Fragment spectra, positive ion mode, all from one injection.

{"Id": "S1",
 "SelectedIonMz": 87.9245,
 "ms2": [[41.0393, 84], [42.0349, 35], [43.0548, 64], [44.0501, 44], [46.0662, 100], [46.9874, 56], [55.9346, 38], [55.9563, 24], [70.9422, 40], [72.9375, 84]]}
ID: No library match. Formula: undetermined.

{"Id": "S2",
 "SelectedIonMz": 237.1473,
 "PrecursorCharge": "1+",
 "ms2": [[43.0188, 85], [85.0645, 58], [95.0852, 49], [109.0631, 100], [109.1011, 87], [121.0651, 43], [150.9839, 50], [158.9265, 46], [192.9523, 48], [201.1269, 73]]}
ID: Best ion formula, uncertain: C14H21O3+. The call may need more than this one scan.

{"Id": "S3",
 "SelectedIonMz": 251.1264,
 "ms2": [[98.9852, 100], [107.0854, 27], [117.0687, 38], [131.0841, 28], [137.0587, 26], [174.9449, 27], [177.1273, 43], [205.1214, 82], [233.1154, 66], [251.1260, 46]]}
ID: Best ion formula, uncertain: C14H19O4+. The call may need more than this one scan.

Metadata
Organism: Homo sapiens
Instrument: 6545 Q-TOF LC/MS
Title: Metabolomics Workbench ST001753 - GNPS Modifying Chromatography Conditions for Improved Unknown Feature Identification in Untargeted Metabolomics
